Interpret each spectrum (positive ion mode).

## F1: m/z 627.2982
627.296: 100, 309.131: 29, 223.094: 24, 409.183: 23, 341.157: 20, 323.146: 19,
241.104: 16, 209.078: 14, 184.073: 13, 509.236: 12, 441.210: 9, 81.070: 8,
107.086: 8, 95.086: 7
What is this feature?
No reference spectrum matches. No confident formula. Low-mass fragments fit 107.086 C8H11+, 95.086 C7H11+, 81.070 C6H9+. Retention 10.0 min.

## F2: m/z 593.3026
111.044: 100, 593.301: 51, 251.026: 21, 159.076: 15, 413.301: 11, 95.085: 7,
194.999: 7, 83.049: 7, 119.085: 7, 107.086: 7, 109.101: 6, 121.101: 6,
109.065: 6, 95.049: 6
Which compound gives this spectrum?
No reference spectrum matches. Candidate ion formulas, none certain: C25H45N4O12+ (100% of fragment height). Low-mass fragments fit 159.076 C6H11N2O3+, 119.085 C9H11+, 111.044 C6H7O2+, 109.101 C8H13+, 109.065 C7H9O+, 107.086 C8H11+, 95.085 C7H11+, 95.049 C6H7O+, 83.049 C5H7O+. Retention 9.4 min.

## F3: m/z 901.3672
281.099: 100 [C12H18NaO6+], 901.367: 87 [precursor], 195.063: 55 [C8H12NaO4+], 367.136: 52 [C16H24NaO8+], 453.174: 29 [C20H30NaO10+], 539.211: 17,
299.110: 14 [C12H20NaO7+], 471.183: 9 [C20H32NaO11+], 625.243: 9, 213.073: 8 [C8H14NaO5+], 557.221: 8 [C24H38NaO13+], 643.256: 7 [C28H44NaO15+],
711.281: 6 [C32H48NaO16+ (loss of C8H14O5)], 385.148: 6 [C16H26NaO9+]
Best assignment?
Likely CC(O)CC(=O)OC(C)CC(=O)OC(C)CC(=O)OC(C)CC(=O)OC(C)CC(=O)OC(C)CC(=O)OC(C)CC(=O)OC(C)CC(=O)OC(C)CC(=O)OC(C)CC(=O)O (C40H62O21, [M+Na]+). Likely class: Carboxylic acids and derivatives. Retention 9.8 min.
Chance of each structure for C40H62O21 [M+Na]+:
  0.76 CC(O)CC(=O)OC(C)CC(=O)OC(C)CC(=O)OC(C)CC(=O)OC(C)CC(=O)OC(C)CC(=O)OC(C)CC(=O)OC(C)CC(=O)OC(C)CC(=O)OC(C)CC(=O)O
  0.24 not listed

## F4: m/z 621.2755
155.070: 100 [C8H11O3+], 87.044: 28 [C4H7O2+], 173.081: 17 [C8H13O4+], 259.117: 15 [C12H19O6+], 241.107: 10 [C12H17O5+], 95.086: 8 [C7H11+],
107.086: 7 [C8H11+], 191.092: 7 [C8H15O5+], 109.101: 6 [C8H13+], 109.065: 6 [C7H9O+], 119.086: 5 [C9H11+], 95.049: 5 [C6H7O+],
345.154: 5 [C16H25O8+], 81.070: 5 [C6H9+]
Best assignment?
Tentatively CC(O)CC(=O)OC(C)CC(=O)OC(C)CC(=O)OC(C)CC(=O)OC(C)CC(=O)OC(C)CC(=O)OC(C)CC(=O)O (C28H44O15, [M+H]+). Likely class: Carboxylic acids and derivatives. Retention 8.9 min.
Chance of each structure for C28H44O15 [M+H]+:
  0.60 CC(O)CC(=O)OC(C)CC(=O)OC(C)CC(=O)OC(C)CC(=O)OC(C)CC(=O)OC(C)CC(=O)OC(C)CC(=O)O
  0.40 not listed

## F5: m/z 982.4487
155.070: 100 [C8H11O3+], 241.107: 18 [C12H17O5+], 259.117: 13 [C12H19O6+], 345.154: 10 [C16H25O8+], 87.044: 9 [C4H7O2+], 173.081: 9 [C8H13O4+],
327.144: 4, 431.190: 4
Which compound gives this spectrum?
Likely formula C44H68O23 ([M+NH4]+, ion C44H72NO23+). Retention 10.0 min.
Chance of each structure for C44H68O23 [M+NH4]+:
  0.20 CC(O)CC(=O)OC(C)CC(=O)OC(C)CC(=O)OC(C)CC(=O)OC(C)CC(=O)OC(C)CC(=O)OC(C)CC(=O)OC(C)CC(=O)OC(C)CC(=O)OC(C)CC(=O)OC(C)CC(=O)O (in silico)
  0.80 not listed

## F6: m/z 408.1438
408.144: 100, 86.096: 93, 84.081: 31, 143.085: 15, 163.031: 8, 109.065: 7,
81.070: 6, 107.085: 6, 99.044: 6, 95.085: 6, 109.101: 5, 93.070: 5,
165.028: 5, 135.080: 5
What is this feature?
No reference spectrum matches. Candidate ion formulas, none certain: C23H22NO6+ (88% of fragment height); C15H26N3O8S+ (88% of fragment height). Assuming C23H22NO6+: fragments: 143.085 C11H11+, 109.101 C8H13+, 109.065 C7H9O+, 107.085 C8H11+, 99.044 C5H7O2+, 95.085 C7H11+, 93.070 C7H9+, 86.096 C5H12N+, 84.081 C5H10N+, 81.070 C6H9+. Retention 9.0 min.

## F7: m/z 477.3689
273.181: 100 [C13H25N2O4+], 205.118: 86 [C8H17N2O4+], 95.086: 38 [C7H11+], 81.070: 35 [C6H9+], 477.370: 34 [precursor], 109.101: 31 [C8H13+],
88.076: 28 [C4H10NO+], 107.086: 22 [C8H11+], 172.097: 20 [C8H14NO3+], 121.101: 20, 149.132: 19 [C11H17+], 187.108: 19 [C8H15N2O3+],
93.070: 18 [C7H9+], 135.117: 17 [C10H15+]
Identity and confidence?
Tentative composition C28H49N2O4+. Retention 9.5 min.

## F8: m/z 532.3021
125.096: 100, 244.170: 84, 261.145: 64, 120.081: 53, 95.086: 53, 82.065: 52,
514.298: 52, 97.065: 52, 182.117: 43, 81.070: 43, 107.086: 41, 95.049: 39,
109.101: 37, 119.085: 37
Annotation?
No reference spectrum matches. No confident formula. Low-mass fragments fit 125.096 C8H13O+, 120.081 C8H10N+, 119.085 C9H11+, 109.101 C8H13+, 107.086 C8H11+, 97.065 C6H9O+, 95.086 C7H11+, 95.049 C6H7O+, 82.065 C5H8N+, 81.070 C6H9+. Commonly read as 120.081 (phenylalanine immonium), though other structures fit. Retention 9.4 min.

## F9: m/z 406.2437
243.159: 100 [C13H23O4+ (loss of C6H13NO4)], 215.128: 69 [C11H19O4+ (loss of C8H17NO4)], 111.044: 32 [C6H7O2+], 157.086: 27 [C8H13O3+], 129.055: 19 [C6H9O3+], 101.060: 12 [C5H9O2+],
95.085: 12 [C7H11+], 107.085: 9 [C8H11+], 175.096: 9 [C8H15O4+], 129.091: 9 [C7H13O2+], 83.049: 8 [C5H7O+], 109.101: 8 [C8H13+],
147.117: 8 [C11H15+], 81.070: 7 [C6H9+]
What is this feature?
Tentative composition C19H36NO8+. Retention 9.3 min.

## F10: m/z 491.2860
491.286: 100 [precursor], 247.169: 67 [C16H23O2+], 360.217: 23 [C21H30NO4+ (loss of C4H9N3O2)], 171.076: 15 [C7H11N2O3+], 342.206: 13 [C21H28NO3+ (loss of C4H11N3O3)], 156.077: 13 [C6H10N3O2+],
198.087: 10 [C8H12N3O3+], 107.049: 10 [C7H7O+], 246.108: 10 [C9H16N3O5+], 145.065: 8 [C10H9O+], 133.065: 7 [C9H9O+], 97.028: 6 [C5H5O2+],
159.080: 6 [C11H11O+], 318.206: 6 [C19H28NO3+ (loss of C6H11N3O3)]
Annotation?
Tentative composition C25H39N4O6+. Retention 9.9 min.

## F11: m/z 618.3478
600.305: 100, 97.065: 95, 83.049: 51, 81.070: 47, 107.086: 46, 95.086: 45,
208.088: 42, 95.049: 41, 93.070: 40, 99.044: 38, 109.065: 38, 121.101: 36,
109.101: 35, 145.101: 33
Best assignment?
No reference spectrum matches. No confident formula. Low-mass fragments fit 109.101 C8H13+, 109.065 C7H9O+, 107.086 C8H11+, 99.044 C5H7O2+, 97.065 C6H9O+, 95.086 C7H11+, 95.049 C6H7O+, 93.070 C7H9+, 83.049 C5H7O+, 81.070 C6H9+. Retention 9.7 min.

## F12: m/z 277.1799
259.205: 100, 121.101: 88, 107.085: 87 [C8H11+ (loss of C9H14O3)], 95.085: 81 [C7H11+ (loss of C10H14O3)], 133.101: 80, 93.070: 77 [C7H9+ (loss of C10H16O3)],
277.180: 71 [precursor], 109.101: 69 [C8H13+ (loss of C9H12O3)], 189.127: 69 [C13H17O+ (loss of C4H8O2)], 81.070: 69 [C6H9+ (loss of C11H16O3)], 135.117: 66 [C10H15+ (loss of C7H10O3)], 119.085: 64 [C9H11+ (loss of C8H14O3)],
147.117: 63 [C11H15+ (loss of C6H10O3)], 159.117: 55 [C12H15+ (loss of C5H10O3)]
What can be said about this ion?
Ion formula C17H25O3+; adduct and structure open. Retention 10.1 min.

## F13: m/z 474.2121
412.212: 100 [C24H30NO5+ (loss of CH2O3)], 252.014: 96 [C10H6NO7+], 95.086: 47 [C7H11+], 394.201: 44 [C24H28NO4+ (loss of CH4O4)], 191.179: 43 [C14H23+], 81.070: 39 [C6H9+],
109.101: 34 [C8H13+], 137.132: 28 [C10H17+], 123.117: 27 [C9H15+], 121.101: 26, 175.148: 26 [C13H19+], 135.117: 22 [C10H15+],
210.185: 22 [C13H24NO+], 133.101: 21
Identity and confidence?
Likely formula C25H31NO8 ([M+H]+, ion C25H32NO8+). Likely class: Naphthopyrans. Retention 9.3 min.

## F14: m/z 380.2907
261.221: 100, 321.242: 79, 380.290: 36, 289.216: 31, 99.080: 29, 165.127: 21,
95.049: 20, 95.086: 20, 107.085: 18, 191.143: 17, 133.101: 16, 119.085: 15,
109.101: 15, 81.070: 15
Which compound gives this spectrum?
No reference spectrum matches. Candidate ion formulas, none certain: C21H38N3O3+ (100% of fragment height). Top candidate: [M+H]+ of C21H37N3O3. Assuming C21H38N3O3+: fragment formulas: 321.242 C20H33O3+, 289.216 C19H29O2+, 261.221 C18H29O+, 191.143 C13H19O+, 165.127 C11H17O+, 119.085 C9H11+, 109.101 C8H13+, 107.085 C8H11+, 99.080 C6H11O+, 95.086 C7H11+, 95.049 C6H7O+, 81.070 C6H9+. Retention 9.6 min.

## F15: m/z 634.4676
634.469: 100 [precursor], 109.028: 48 [C6H5O2+], 127.039: 41 [C6H7O3+], 229.071: 22 [C10H13O6+], 169.049: 20 [C8H9O4+], 95.086: 16 [C7H11+],
103.039: 15 [C4H7O3+], 616.461: 14, 81.034: 13 [C5H5O+], 81.070: 13 [C6H9+], 289.092: 13, 121.101: 12,
107.086: 12 [C8H11+], 93.070: 12 [C7H9+]
Which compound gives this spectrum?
Ion formula C37H64NO7+; adduct and structure open. This scan alone may not settle the call. Retention 9.9 min.

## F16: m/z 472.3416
472.344: 100 [precursor], 123.117: 91 [C9H15+], 81.070: 56 [C6H9+], 85.028: 54 [C4H5O2+], 95.085: 53 [C7H11+], 332.222: 36 [C20H30NO3+ (loss of C9H16O)],
109.101: 36 [C8H13+], 97.065: 31 [C6H9O+], 93.070: 29 [C7H9+], 107.086: 28 [C8H11+], 133.101: 27, 236.149: 26,
121.101: 23, 314.211: 21 [C20H28NO2+ (loss of C9H18O2)]
Which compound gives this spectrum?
Tentative composition C29H46NO4+. Retention 9.7 min.

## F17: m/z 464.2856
215.128: 100 [C11H19O4+], 429.251: 63, 111.044: 27 [C6H7O2+], 129.055: 25 [C6H9O3+], 95.086: 24 [C7H11+], 101.060: 23 [C5H9O2+],
301.201: 22 [C16H29O5+ (loss of C6H13NO4)], 83.049: 22 [C5H7O+], 109.101: 21 [C8H13+], 95.049: 21 [C6H7O+], 81.070: 19 [C6H9+], 107.086: 19 [C8H11+],
133.101: 19, 93.070: 19 [C7H9+]
Annotation?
Tentative composition C22H42NO9+. This ion alone may not settle the call. Retention 8.9 min.

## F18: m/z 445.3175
83.049: 100 [C5H7O+], 152.107: 76 [C9H14NO+], 294.218: 21 [C16H28N3O2+ (loss of C9H13NO)], 275.164: 12 [C17H23O3+ (loss of C8H18N4)], 95.085: 8 [C7H11+], 115.087: 7 [C5H11N2O+],
109.101: 7 [C8H13+], 81.070: 7 [C6H9+], 107.085: 6 [C8H11+], 121.101: 6, 83.086: 6 [C6H11+], 343.190: 6,
93.070: 5 [C7H9+], 119.085: 5 [C9H11+]
Best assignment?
Tentative composition C25H41N4O3+. Retention 9.3 min.

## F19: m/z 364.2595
364.259: 100 [precursor], 332.233: 31 [C19H30N3O2+ (loss of CH4O)], 305.211: 25 [C19H29O3+ (loss of CH5N3)], 311.164: 12, 206.166: 11, 329.174: 10,
347.185: 9, 164.143: 8 [C11H18N+], 346.247: 6, 109.101: 6 [C8H13+], 248.176: 5 [C14H22N3O+ (loss of C6H12O2)], 207.101: 5 [C12H15O3+ (loss of C8H19N3)],
107.086: 5 [C8H11+], 283.169: 5
Annotation?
Likely formula C20H33N3O3 ([M+H]+, ion C20H34N3O3+). Retention 9.0 min.

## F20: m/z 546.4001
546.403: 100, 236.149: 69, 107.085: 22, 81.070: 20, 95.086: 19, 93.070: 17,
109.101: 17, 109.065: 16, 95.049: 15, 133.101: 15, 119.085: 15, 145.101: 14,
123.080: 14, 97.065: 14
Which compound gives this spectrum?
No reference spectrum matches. Candidate ion formulas, none certain: C29H56NO8+ (100% of fragment height). Assuming C29H56NO8+: fragment formulas: 236.149 C10H22NO5+, 119.085 C9H11+, 109.101 C8H13+, 109.065 C7H9O+, 107.085 C8H11+, 97.065 C6H9O+, 95.086 C7H11+, 95.049 C6H7O+, 93.070 C7H9+, 81.070 C6H9+. Retention 9.5 min.

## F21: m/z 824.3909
155.070: 100 [C8H11O3+], 83.049: 30 [C5H7O+], 87.044: 15 [C4H7O2+], 259.117: 15 [C12H19O6+], 169.086: 14 [C9H13O3+], 173.081: 11 [C8H13O4+],
241.107: 10 [C12H17O5+], 345.153: 9, 255.123: 8 [C13H19O5+], 101.060: 7 [C5H9O2+], 107.086: 5 [C8H11+], 95.049: 5 [C6H7O+],
109.101: 5 [C8H13+], 105.070: 5 [C8H9+]
What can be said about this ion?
Likely formula C37H58O19 ([M+NH4]+, ion C37H62NO19+). Retention 9.8 min.
Chance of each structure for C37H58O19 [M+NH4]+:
  0.11 COC(=O)CC(C)OC(=O)CC(C)OC(=O)CC(C)OC(=O)CC(C)OC(=O)CC(C)OC(=O)CC(C)OC(=O)CC(C)OC(=O)CC(C)OC(=O)CC(C)O (in silico)
  0.89 not listed

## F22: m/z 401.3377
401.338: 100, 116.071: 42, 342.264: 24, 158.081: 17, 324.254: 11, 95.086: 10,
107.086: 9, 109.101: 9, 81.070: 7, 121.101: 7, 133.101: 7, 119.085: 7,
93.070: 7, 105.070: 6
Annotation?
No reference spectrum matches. Candidate ion formulas, none certain: C22H45N2O4+ (100% of fragment height). Top candidate: [M+H]+ of C22H44N2O4. Assuming C22H45N2O4+: assigned ions: 342.264 C19H36NO4+, 324.254 C19H34NO3+, 158.081 C7H12NO3+, 119.085 C9H11+, 116.071 C5H10NO2+, 109.101 C8H13+, 107.086 C8H11+, 105.070 C8H9+, 95.086 C7H11+, 93.070 C7H9+, 81.070 C6H9+. Mass differences fit C3H9N to 342.264. Retention 8.7 min.

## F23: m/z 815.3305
815.329: 100 [precursor], 281.099: 55 [C12H18NaO6+], 367.137: 35 [C16H24NaO8+], 195.063: 34 [C8H12NaO4+], 95.086: 17 [C7H11+], 453.172: 17 [C20H30NaO10+],
299.110: 16 [C12H20NaO7+], 107.085: 13 [C8H11+], 95.049: 13 [C6H7O+], 109.101: 13 [C8H13+], 133.101: 13, 471.185: 12,
385.148: 12 [C18H25O9+], 81.070: 12 [C6H9+]
Annotation?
Likely CC(O)CC(=O)OC(C)CC(=O)OC(C)CC(=O)OC(C)CC(=O)OC(C)CC(=O)OC(C)CC(=O)OC(C)CC(=O)OC(C)CC(=O)OC(C)CC(=O)O (C36H56O19, [M+Na]+). Likely class: Carboxylic acids and derivatives. This scan alone may not settle the call. Retention 9.7 min.
Chance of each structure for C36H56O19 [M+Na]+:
  0.74 CC(O)CC(=O)OC(C)CC(=O)OC(C)CC(=O)OC(C)CC(=O)OC(C)CC(=O)OC(C)CC(=O)OC(C)CC(=O)OC(C)CC(=O)OC(C)CC(=O)O
  0.26 not listed

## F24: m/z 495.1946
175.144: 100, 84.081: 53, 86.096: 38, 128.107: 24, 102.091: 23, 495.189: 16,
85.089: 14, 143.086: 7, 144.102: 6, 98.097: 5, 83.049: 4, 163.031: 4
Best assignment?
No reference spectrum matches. Candidate ion formulas, none certain: C27H31N2O5S+ (97% of fragment height). Assuming C27H31N2O5S+: fragment formulas: 175.144 C8H19N2O2+, 144.102 C7H14NO2+, 143.086 C11H11+, 128.107 C7H14NO+, 102.091 C5H12NO+, 98.097 C6H12N+, 86.096 C5H12N+, 84.081 C5H10N+, 83.049 C5H7O+. Retention 8.5 min.

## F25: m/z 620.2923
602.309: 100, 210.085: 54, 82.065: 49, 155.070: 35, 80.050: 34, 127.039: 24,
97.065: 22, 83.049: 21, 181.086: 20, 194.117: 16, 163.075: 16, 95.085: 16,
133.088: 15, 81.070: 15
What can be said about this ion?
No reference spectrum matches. No confident formula. Low-mass fragments fit 155.070 C8H11O3+, 127.039 C6H7O3+, 97.065 C6H9O+, 95.085 C7H11+, 83.049 C5H7O+, 82.065 C5H8N+, 81.070 C6H9+, 80.050 C5H6N+. Retention 10.0 min.

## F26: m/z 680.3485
83.049: 100 [C5H7O+], 109.028: 66 [C6H5O2+], 169.086: 41 [C9H13O3+], 127.039: 37 [C6H7O3+], 155.070: 33 [C8H11O3+], 101.060: 29 [C5H9O2+],
169.050: 26 [C8H9O4+], 229.071: 15 [C10H13O6+], 81.034: 15 [C5H5O+], 87.044: 14 [C4H7O2+], 173.081: 10 [C8H13O4+], 187.097: 10 [C9H15O4+],
95.085: 9 [C7H11+], 273.133: 8 [C13H21O6+]
Annotation?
Likely formula C31H50O15 ([M+NH4]+, ion C31H54NO15+). Retention 9.8 min.

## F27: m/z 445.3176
83.049: 100 [C5H7O+], 152.107: 76 [C9H14NO+], 294.218: 13 [C16H28N3O2+ (loss of C9H13NO)], 235.169: 9 [C15H23O2+], 95.086: 8 [C7H11+], 109.101: 8 [C8H13+],
107.086: 7 [C8H11+], 119.086: 6 [C9H11+], 81.070: 6 [C6H9+], 93.070: 6 [C7H9+], 121.101: 5, 145.101: 5,
133.101: 5, 105.070: 5 [C8H9+]
What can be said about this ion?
Tentative composition C25H41N4O3+. Retention 8.8 min.

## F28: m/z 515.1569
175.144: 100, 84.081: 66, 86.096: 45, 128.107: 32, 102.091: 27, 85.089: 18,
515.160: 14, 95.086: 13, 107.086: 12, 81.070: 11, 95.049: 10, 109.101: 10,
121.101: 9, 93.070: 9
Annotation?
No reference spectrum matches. No confident formula. Low-mass fragments fit 128.107 C7H14NO+, 109.101 C8H13+, 107.086 C8H11+, 102.091 C5H12NO+, 95.086 C7H11+, 95.049 C6H7O+, 93.070 C7H9+, 86.096 C5H12N+, 84.081 C5H10N+, 81.070 C6H9+. Commonly read as 86.096 (leucine or isoleucine immonium), 84.081 (lysine or pipecolate immonium), though other structures fit. Retention 9.8 min.

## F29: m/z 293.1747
275.201: 100, 275.164: 99 [C17H23O3+ (loss of H2O)], 85.065: 88 [C5H9O+], 95.086: 86 [C7H11+ (loss of C10H14O4)], 107.085: 83 [C8H11+ (loss of C9H14O4)], 109.101: 76 [C8H13+ (loss of C9H12O4)],
159.117: 74 [C12H15+ (loss of C5H10O4)], 133.101: 72, 149.096: 70 [C10H13O+ (loss of C7H12O3)], 119.086: 70 [C9H11+ (loss of C8H14O4)], 293.174: 69 [precursor], 121.101: 67,
105.070: 66 [C8H9+ (loss of C9H16O4)], 81.070: 62 [C6H9+]
What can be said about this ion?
Ion formula C17H25O4+; adduct and structure open. Retention 9.1 min.

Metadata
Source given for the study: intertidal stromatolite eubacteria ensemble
Acquired on: Q Exactive
Site: S7
Setting: stromatolite barrage pool
Material: pool water (dissolved organic matter)
Method: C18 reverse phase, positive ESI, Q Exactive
Extract: methanol (100%)
Project: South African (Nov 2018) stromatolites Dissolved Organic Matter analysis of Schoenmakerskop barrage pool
